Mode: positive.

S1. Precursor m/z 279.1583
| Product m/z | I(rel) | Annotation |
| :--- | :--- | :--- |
| 149.023 | 1000 | C8H5O3+ |
| 95.085 | 56 | C7H11+ |
| 109.101 | 46 | C8H13+ |
| 123.117 | 36 |  |
| 137.132 | 34 |  |
Result: [M+H]+ of C16H22O4; a weak lead is Dibutyl phthalate, CCCCOC(=O)c1ccccc1C(=O)OCCCC or something close to it. Class: Benzene and substituted derivatives. (p = 0.51). It comes off at 493 s.
Structure candidates for C16H22O4 [M+H]+, most likely first: Dibutyl phthalate, CCCCOC(=O)c1ccccc1C(=O)OCCCC (51%) | Diisobutyl phthalate, CC(C)COC(=O)c1ccccc1C(=O)OCC(C)C (7%) | MEHP, CCCCC(CC)COC(=O)c1ccccc1C(=O)O (5%) | none of these (37%)

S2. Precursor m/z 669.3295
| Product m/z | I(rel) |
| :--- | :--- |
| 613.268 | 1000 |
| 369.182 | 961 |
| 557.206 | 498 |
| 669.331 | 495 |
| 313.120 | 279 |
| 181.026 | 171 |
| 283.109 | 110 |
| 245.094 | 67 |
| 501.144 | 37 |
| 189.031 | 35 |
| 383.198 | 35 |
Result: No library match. Formula candidates: C34H55O9P2+ (score 0.17, explains 100%). Neutral losses: C4H8 to 613.268. It comes off at 500 s.

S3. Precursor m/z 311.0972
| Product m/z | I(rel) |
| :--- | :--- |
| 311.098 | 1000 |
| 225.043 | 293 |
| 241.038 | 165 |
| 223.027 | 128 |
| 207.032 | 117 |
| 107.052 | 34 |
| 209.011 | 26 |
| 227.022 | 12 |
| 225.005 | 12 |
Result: Likely siloxane background ion. (p = 0.95). It comes off at 503 s.

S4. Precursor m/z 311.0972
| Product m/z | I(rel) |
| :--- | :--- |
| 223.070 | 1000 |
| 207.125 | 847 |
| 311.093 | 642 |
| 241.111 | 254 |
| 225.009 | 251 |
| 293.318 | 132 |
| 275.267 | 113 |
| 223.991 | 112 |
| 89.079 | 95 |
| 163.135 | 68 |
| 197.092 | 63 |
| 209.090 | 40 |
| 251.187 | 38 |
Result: Likely siloxane background ion. This scan alone may not settle the call. (p = 0.93). It comes off at 503 s.

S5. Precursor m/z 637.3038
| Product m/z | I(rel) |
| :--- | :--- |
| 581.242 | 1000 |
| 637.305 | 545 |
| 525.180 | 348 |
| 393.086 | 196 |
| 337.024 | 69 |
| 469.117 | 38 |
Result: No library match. Formula candidates: C29H49O15+ (score 0.77, explains 96%). If right, neutral C29H48O15, [M+H]+. Under C29H49O15+: assigned ions: 581.242 C25H41O15+, 525.180 C21H33O15+, 393.086 C11H21O15+, 337.024 C7H13O15+. Neutral losses: C4H8 to 581.242. It comes off at 509 s.

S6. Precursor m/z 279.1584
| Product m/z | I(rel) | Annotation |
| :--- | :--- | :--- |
| 149.023 | 1000 | C8H5O3+ |
| 95.085 | 54 | C7H11+ |
| 279.154 | 44 |  |
| 109.101 | 42 | C8H13+ |
| 261.220 | 36 |  |
Result: [M+H]+ of C16H22O4; a weak lead is Dibutyl phthalate, CCCCOC(=O)c1ccccc1C(=O)OCCCC or something close to it. Class: Benzene and substituted derivatives. (p = 0.51). It comes off at 513 s.
Structure candidates for C16H22O4 [M+H]+, most likely first: Dibutyl phthalate, CCCCOC(=O)c1ccccc1C(=O)OCCCC (51%) | Diisobutyl phthalate, CC(C)COC(=O)c1ccccc1C(=O)OCC(C)C (7%) | MEHP, CCCCC(CC)COC(=O)c1ccccc1C(=O)O (5%) | none of these (37%)

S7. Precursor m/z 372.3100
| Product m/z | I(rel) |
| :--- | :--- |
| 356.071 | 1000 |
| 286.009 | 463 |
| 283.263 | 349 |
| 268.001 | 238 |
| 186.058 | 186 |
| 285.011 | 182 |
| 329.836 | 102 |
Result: Best ion formula, uncertain: C21H42NO4+. This scan alone may not settle the call. It comes off at 515 s.

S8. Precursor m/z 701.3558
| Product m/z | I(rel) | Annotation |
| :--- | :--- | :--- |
| 401.208 | 1000 | C20H34O6P+ |
| 245.094 | 431 | C11H18O4P+ |
| 241.062 | 237 | C11H14O4P+ |
| 189.031 | 177 | C7H10O4P+ |
| 301.156 | 33 |  |
Result: Best ion formula, uncertain: C35H59O10P2+. (p = 0.75). It comes off at 518 s.

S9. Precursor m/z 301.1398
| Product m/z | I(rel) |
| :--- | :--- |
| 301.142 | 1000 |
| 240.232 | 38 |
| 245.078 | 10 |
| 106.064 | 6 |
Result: Best ion formula, uncertain: C16H22NaO4+. It comes off at 519 s.

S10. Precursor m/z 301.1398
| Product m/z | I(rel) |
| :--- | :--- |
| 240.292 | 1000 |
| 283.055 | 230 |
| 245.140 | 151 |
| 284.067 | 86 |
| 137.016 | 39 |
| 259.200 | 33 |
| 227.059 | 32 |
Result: Best ion formula, uncertain: C16H22NaO4+. This scan alone may not settle the call. It comes off at 519 s.

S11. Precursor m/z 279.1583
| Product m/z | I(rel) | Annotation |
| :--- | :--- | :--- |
| 149.023 | 1000 | C8H5O3+ |
| 95.085 | 43 | C7H11+ |
| 279.160 | 35 | C16H23O4+ precursor |
| 123.117 | 35 |  |
Result: [M+H]+ of C16H22O4; a weak lead is Dibutyl phthalate, CCCCOC(=O)c1ccccc1C(=O)OCCCC or something close to it. Class: Benzene and substituted derivatives. (p = 0.52). It comes off at 524 s.
Structure candidates for C16H22O4 [M+H]+, most likely first: Dibutyl phthalate, CCCCOC(=O)c1ccccc1C(=O)OCCCC (52%) | Diisobutyl phthalate, CC(C)COC(=O)c1ccccc1C(=O)OCC(C)C (7%) | MEHP, CCCCC(CC)COC(=O)c1ccccc1C(=O)O (5%) | none of these (36%)

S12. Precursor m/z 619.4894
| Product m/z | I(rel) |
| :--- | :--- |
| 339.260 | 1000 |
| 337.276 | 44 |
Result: Best ion formula, uncertain: C36H68NaO6+. This scan alone may not settle the call. Much of the strong signal is not assigned to this ion. It comes off at 525 s.

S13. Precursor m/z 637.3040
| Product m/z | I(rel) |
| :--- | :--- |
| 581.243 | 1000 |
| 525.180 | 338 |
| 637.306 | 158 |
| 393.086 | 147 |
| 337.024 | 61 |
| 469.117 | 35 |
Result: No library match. Formula candidates: C29H49O15+ (score 0.84, explains 92%). If right, neutral C29H48O15, [M+H]+. Under C29H49O15+: peaks explained: 581.243 C25H41O15+, 525.180 C21H33O15+, 393.086 C11H21O15+, 337.024 C7H13O15+. Neutral losses: C4H8 to 581.243. It comes off at 529 s.

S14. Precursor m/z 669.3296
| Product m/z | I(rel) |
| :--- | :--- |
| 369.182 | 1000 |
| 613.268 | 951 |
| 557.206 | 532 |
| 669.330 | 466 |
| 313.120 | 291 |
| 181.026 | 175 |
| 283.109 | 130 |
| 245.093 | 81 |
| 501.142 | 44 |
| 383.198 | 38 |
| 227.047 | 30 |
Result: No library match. Formula candidates: C34H55O9P2+ (score 0.17, explains 100%); C41H46N2NaO5+ (score 0.12, explains 100%). Neutral losses: C4H8 to 613.268. It comes off at 538 s.

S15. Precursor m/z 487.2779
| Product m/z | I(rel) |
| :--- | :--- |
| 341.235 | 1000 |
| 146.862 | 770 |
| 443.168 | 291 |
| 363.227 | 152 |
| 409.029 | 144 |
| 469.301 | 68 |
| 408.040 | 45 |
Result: Best ion formula, uncertain: C23H45NaO7P+. This scan alone may not settle the call. It comes off at 544 s.

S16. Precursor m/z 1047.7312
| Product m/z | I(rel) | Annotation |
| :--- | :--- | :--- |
| 524.371 | 1000 |  |
| 184.073 | 901 | C5H15NO4P+ |
| 104.107 | 529 | C5H14NO+ |
| 525.374 | 186 |  |
| 506.360 | 168 | C26H53NO6P+ |
| 258.110 | 32 |  |
Result: Ion formula C52H109N2O14P2+; adduct and structure open. Class: Glycerophospholipids. (p = 0.99). It comes off at 545 s.

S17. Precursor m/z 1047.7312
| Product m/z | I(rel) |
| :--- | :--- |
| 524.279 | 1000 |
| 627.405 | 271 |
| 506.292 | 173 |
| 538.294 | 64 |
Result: Ion formula C52H109N2O14P2+; adduct and structure open. This scan alone may not settle the call. Much of the strong signal is not assigned to this ion. It comes off at 545 s.

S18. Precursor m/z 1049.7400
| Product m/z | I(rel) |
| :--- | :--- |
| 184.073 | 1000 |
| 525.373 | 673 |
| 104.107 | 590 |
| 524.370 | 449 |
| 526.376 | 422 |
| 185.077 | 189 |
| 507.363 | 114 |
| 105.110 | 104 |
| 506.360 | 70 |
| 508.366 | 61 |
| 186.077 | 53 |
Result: Best ion formula, uncertain: C52H109N2O14P2+. The selected precursor is its M+2 isotope peak. It comes off at 547 s.

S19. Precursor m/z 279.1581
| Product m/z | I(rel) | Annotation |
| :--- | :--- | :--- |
| 149.023 | 1000 | C8H5O3+ |
Result: [M+H]+ of C16H22O4; a weak lead is Dibutyl phthalate, CCCCOC(=O)c1ccccc1C(=O)OCCCC or something close to it. Class: Benzene and substituted derivatives. (p = 0.52). It comes off at 548 s.
Structure candidates for C16H22O4 [M+H]+, most likely first: Dibutyl phthalate, CCCCOC(=O)c1ccccc1C(=O)OCCCC (52%) | Diisobutyl phthalate, CC(C)COC(=O)c1ccccc1C(=O)OCC(C)C (7%) | MEHP, CCCCC(CC)COC(=O)c1ccccc1C(=O)O (5%) | none of these (36%)

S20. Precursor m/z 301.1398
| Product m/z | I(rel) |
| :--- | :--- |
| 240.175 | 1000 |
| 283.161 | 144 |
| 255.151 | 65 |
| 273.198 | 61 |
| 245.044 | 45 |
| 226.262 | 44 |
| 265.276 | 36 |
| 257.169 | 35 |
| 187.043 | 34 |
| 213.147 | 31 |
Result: Ion formula C16H22NaO4+; adduct and structure open. This ion alone may not settle the call. It comes off at 552 s.

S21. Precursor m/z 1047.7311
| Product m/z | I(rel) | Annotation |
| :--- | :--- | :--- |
| 524.370 | 1000 |  |
| 184.073 | 934 | C5H15NO4P+ |
| 104.107 | 556 | C5H14NO+ |
| 506.360 | 182 | C26H53NO6P+ |
Result: Ion formula C52H109N2O14P2+; adduct and structure open. Class: Glycerophospholipids. (p = 0.99). It comes off at 555 s.

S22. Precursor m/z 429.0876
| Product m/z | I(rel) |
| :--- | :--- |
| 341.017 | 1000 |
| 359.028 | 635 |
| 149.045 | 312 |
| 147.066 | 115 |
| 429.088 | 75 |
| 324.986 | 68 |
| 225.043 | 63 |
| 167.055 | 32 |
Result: Likely siloxane background ion. (p = 0.95). It comes off at 560 s.

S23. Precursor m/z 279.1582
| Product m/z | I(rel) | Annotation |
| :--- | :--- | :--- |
| 149.023 | 1000 | C8H5O3+ |
Result: [M+H]+ of C16H22O4; a weak lead is Dibutyl phthalate, CCCCOC(=O)c1ccccc1C(=O)OCCCC or something close to it. Class: Benzene and substituted derivatives. (p = 0.51). It comes off at 567 s.
Structure candidates for C16H22O4 [M+H]+, most likely first: Dibutyl phthalate, CCCCOC(=O)c1ccccc1C(=O)OCCCC (51%) | Diisobutyl phthalate, CC(C)COC(=O)c1ccccc1C(=O)OCC(C)C (7%) | MEHP, CCCCC(CC)COC(=O)c1ccccc1C(=O)O (5%) | none of these (37%)

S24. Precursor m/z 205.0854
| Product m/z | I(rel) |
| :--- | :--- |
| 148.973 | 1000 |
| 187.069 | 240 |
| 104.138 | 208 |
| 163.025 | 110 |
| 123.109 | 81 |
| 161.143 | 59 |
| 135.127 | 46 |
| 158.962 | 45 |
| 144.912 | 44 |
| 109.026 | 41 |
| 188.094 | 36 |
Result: Ion formula C12H13O3+; adduct and structure open. This scan alone may not settle the call. Much of the strong signal is not assigned to this ion. It comes off at 568 s.

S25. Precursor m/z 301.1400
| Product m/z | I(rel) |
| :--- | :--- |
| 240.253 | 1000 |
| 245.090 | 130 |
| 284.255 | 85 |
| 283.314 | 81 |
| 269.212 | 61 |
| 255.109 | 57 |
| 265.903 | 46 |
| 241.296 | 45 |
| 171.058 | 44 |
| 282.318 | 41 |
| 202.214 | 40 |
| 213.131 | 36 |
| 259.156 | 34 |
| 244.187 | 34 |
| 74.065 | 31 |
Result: Ion formula C16H22NaO4+; adduct and structure open. This ion alone may not settle the call. It comes off at 570 s.

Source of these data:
MS platform: LTQ Velos ETD
Study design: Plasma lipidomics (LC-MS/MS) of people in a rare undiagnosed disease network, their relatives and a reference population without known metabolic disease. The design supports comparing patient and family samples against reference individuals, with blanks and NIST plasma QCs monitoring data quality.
Run type: pooled QC
Method: LC-MS/MS lipidomics positive mode
Study: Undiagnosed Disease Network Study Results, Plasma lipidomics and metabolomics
